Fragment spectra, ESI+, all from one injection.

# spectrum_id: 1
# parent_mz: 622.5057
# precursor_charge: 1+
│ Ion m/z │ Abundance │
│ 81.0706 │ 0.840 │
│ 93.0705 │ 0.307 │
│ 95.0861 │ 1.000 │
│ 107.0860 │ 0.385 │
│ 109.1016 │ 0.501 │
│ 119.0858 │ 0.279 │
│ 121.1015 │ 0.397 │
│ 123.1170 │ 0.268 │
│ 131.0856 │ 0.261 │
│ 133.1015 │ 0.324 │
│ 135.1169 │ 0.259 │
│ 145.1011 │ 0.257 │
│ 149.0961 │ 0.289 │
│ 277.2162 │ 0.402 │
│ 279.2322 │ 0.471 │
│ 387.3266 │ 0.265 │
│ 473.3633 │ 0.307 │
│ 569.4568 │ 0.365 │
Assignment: Tentative composition C37H68NO6+. (p = 0.53). RT = 10.7 min.
Structure candidates for C37H64O6 [M+NH4]+, most likely first: CCCCCC1OC1CC=CCCCCCCCC(=O)OCOC(=O)CCCCCCCC=CCC1OC1CCCCC 0.10 | CCCCCCCCCCC(O)C1CCC(C2CCC(C3CCC(CCCCCCCCCC4=CC(C)OC4=O)O3)O2)O1 0.04 | Chamuvarinin, CCCCCCC1CCCC(C2CCC(C3CCC(C(O)CCCCCCCCCCCCC4=CC(C)OC4=O)O3)O2)O1 0.04 | CCCCCCCCCCC(O)C1CCC(C2CCC(C(O)CCCCCCCCCC=CCC3=CC(C)OC3=O)O2)O1 0.04 | CCCCCCCCCCCCC(O)C1CCC(C2CCC(CC=CCCCCCCC(O)CC3=CC(C)OC3=O)O2)O1 0.03 | other 0.75
Fragment ions: 569.4568 C37H61O4+ | 387.3266 C26H43O2+ | 279.2322 C18H31O2+ | 277.2162 C18H29O2+ | 149.0961 C10H13O+ | 145.1011 C11H13+ | 135.1169 C10H15+ | 133.1015 C10H13+ | 131.0856 C10H11+ | 123.1170 C9H15+ | 121.1015 C9H13+ | 119.0858 C9H11+ | 109.1016 C8H13+ | 107.0860 C8H11+ | 95.0861 C7H11+ | 93.0705 C7H9+ | 81.0706 C6H9+

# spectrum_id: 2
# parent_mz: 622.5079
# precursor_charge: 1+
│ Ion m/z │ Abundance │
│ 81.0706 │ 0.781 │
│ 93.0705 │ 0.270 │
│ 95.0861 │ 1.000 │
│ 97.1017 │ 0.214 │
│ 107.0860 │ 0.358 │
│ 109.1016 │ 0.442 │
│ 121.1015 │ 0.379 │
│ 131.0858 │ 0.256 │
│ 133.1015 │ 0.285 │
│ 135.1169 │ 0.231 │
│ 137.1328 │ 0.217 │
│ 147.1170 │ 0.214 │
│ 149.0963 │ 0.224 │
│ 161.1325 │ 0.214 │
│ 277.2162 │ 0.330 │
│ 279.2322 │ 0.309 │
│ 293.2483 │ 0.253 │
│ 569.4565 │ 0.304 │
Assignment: Tentative composition C37H68NO6+. (p = 0.53). RT = 10.7 min.
Structure candidates for C37H64O6 [M+NH4]+, most likely first: CCCCCC1OC1CC=CCCCCCCCC(=O)OCOC(=O)CCCCCCCC=CCC1OC1CCCCC 0.10 | CCCCCCCCCCC(O)C1CCC(C2CCC(C3CCC(CCCCCCCCCC4=CC(C)OC4=O)O3)O2)O1 0.04 | Chamuvarinin, CCCCCCC1CCCC(C2CCC(C3CCC(C(O)CCCCCCCCCCCCC4=CC(C)OC4=O)O3)O2)O1 0.04 | CCCCCCCCCCC(O)C1CCC(C2CCC(C(O)CCCCCCCCCC=CCC3=CC(C)OC3=O)O2)O1 0.04 | CCCCCCCCCCCCC(O)C1CCC(C2CCC(CC=CCCCCCCC(O)CC3=CC(C)OC3=O)O2)O1 0.03 | other 0.75
Fragment ions: 569.4565 C37H61O4+ | 293.2483 C19H33O2+ | 279.2322 C18H31O2+ | 277.2162 C18H29O2+ | 161.1325 C12H17+ | 149.0963 C10H13O+ | 147.1170 C11H15+ | 137.1328 C10H17+ | 135.1169 C10H15+ | 133.1015 C10H13+ | 131.0858 C10H11+ | 121.1015 C9H13+ | 109.1016 C8H13+ | 107.0860 C8H11+ | 97.1017 C7H13+ | 95.0861 C7H11+ | 93.0705 C7H9+ | 81.0706 C6H9+

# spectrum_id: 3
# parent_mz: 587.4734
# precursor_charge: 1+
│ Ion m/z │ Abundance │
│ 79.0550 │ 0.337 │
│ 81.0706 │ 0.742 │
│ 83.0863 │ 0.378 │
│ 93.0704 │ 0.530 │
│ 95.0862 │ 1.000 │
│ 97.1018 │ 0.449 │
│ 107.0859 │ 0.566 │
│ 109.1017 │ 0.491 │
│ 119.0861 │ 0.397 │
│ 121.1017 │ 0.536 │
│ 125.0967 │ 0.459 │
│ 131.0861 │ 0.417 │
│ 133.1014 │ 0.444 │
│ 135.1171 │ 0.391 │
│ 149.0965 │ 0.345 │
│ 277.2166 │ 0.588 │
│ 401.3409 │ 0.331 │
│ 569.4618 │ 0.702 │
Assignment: By mass alone: 135.1171 C10H15+, 133.1014 C10H13+, 131.0861 C10H11+, 125.0967 C8H13O+, 121.1017 C9H13+, 119.0861 C9H11+, 109.1017 C8H13+, 107.0859 C8H11+, 97.1018 C7H13+, 95.0862 C7H11+, 93.0704 C7H9+, 83.0863 C6H11+, 81.0706 C6H9+, 79.0550 C6H7+. No formula scored well. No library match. RT = 10.8 min

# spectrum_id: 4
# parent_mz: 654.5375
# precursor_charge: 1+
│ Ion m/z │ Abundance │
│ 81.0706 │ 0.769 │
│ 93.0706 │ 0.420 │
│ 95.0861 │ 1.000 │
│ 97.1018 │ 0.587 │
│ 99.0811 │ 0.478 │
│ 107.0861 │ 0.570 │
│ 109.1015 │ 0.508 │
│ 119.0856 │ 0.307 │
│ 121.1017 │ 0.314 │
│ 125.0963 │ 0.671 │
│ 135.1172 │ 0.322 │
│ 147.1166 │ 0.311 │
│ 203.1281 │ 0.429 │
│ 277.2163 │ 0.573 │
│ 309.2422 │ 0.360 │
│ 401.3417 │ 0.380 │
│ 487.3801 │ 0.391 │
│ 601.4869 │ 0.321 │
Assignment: By mass alone: 135.1172 C10H15+, 121.1017 C9H13+, 119.0856 C9H11+, 109.1015 C8H13+, 107.0861 C8H11+, 99.0811 C6H11O+, 97.1018 C7H13+, 95.0861 C7H11+, 93.0706 C7H9+, 81.0706 C6H9+. No formula scored well. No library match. RT = 10.8 min

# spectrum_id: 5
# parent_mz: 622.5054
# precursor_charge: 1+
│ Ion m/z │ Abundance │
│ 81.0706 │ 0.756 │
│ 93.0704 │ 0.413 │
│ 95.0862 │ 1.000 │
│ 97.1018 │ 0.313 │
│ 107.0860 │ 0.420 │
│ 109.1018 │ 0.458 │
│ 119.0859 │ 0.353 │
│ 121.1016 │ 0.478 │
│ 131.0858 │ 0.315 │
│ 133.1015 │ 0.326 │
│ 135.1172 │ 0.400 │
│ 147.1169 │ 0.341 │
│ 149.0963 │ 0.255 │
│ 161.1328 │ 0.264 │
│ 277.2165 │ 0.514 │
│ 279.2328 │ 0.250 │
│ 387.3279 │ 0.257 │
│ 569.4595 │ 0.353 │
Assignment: Tentative composition C37H68NO6+. Another ion of the same compound would help confirm this. (p = 0.87). RT = 10.8 min.
Fragment ions: 569.4595 C37H61O4+ | 387.3279 C26H43O2+ | 279.2328 C18H31O2+ | 277.2165 C18H29O2+ | 161.1328 C12H17+ | 149.0963 C10H13O+ | 147.1169 C11H15+ | 135.1172 C10H15+ | 133.1015 C10H13+ | 131.0858 C10H11+ | 121.1016 C9H13+ | 119.0859 C9H11+ | 109.1018 C8H13+ | 107.0860 C8H11+ | 97.1018 C7H13+ | 95.0862 C7H11+ | 93.0704 C7H9+ | 81.0706 C6H9+

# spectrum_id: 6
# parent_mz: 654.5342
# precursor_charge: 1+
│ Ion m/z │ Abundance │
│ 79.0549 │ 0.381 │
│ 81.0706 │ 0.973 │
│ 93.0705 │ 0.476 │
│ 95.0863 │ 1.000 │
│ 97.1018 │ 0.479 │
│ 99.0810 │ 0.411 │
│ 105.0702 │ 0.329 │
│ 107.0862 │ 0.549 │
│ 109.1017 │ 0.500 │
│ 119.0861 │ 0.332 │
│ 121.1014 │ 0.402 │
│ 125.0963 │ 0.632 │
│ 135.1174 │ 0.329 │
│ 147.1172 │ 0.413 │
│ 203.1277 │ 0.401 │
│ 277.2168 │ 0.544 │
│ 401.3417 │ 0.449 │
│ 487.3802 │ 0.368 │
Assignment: Tentative composition C38H72NO7+. A better scan would help confirm this. (p = 0.57). RT = 10.8 min.
Fragment ions: 277.2168 C18H29O2+ | 203.1277 C10H19O4+ | 147.1172 C11H15+ | 135.1174 C10H15+ | 125.0963 C8H13O+ | 121.1014 C9H13+ | 119.0861 C9H11+ | 109.1017 C8H13+ | 107.0862 C8H11+ | 105.0702 C8H9+ | 99.0810 C6H11O+ | 97.1018 C7H13+ | 95.0863 C7H11+ | 93.0705 C7H9+ | 81.0706 C6H9+ | 79.0549 C6H7+

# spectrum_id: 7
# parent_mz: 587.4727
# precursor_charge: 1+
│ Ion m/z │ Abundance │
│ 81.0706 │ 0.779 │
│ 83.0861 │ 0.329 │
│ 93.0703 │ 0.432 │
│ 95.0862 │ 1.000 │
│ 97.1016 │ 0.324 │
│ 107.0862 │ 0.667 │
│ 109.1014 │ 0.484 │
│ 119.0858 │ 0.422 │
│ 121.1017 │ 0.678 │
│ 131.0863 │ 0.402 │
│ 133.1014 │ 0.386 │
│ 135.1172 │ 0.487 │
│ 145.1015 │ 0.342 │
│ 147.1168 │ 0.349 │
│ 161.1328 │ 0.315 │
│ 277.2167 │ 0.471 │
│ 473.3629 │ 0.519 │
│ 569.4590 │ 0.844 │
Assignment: By mass alone: 161.1328 C12H17+, 147.1168 C11H15+, 145.1015 C11H13+, 135.1172 C10H15+, 133.1014 C10H13+, 131.0863 C10H11+, 121.1017 C9H13+, 119.0858 C9H11+, 109.1014 C8H13+, 107.0862 C8H11+, 97.1016 C7H13+, 95.0862 C7H11+, 93.0703 C7H9+, 83.0861 C6H11+, 81.0706 C6H9+. No formula scored well. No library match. RT = 10.8 min

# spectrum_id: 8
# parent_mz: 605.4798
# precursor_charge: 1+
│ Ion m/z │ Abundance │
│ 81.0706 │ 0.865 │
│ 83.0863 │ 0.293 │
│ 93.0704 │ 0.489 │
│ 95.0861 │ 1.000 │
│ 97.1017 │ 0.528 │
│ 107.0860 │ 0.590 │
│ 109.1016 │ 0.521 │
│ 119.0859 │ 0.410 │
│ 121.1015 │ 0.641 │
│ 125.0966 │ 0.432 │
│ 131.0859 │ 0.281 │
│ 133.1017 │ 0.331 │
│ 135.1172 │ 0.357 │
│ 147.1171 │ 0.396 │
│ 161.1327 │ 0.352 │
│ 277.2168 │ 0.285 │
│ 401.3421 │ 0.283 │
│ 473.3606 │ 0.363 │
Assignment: Tentative composition C37H65O6+. A better scan would help confirm this. (p = 0.84). RT = 10.8 min.
Fragment ions: 401.3421 C27H45O2+ | 277.2168 C18H29O2+ | 161.1327 C12H17+ | 147.1171 C11H15+ | 135.1172 C10H15+ | 133.1017 C10H13+ | 131.0859 C10H11+ | 125.0966 C8H13O+ | 121.1015 C9H13+ | 119.0859 C9H11+ | 109.1016 C8H13+ | 107.0860 C8H11+ | 97.1017 C7H13+ | 95.0861 C7H11+ | 93.0704 C7H9+ | 83.0863 C6H11+ | 81.0706 C6H9+

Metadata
Sample origin: Mus musculus
Instrument: Q Exactive
Study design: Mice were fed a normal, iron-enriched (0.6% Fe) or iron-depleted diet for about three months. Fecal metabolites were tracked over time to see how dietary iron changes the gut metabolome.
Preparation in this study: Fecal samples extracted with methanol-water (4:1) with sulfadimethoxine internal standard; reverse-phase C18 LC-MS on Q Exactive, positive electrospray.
Treatment: iron-enriched diet (0.6% Fe)
Material: feces
Extract: methanol-water (4:1)
Health: healthy
Method: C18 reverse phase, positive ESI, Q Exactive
Time: day 75
Dataset: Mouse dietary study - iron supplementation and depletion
Keywords: Dietary study, iron, metals
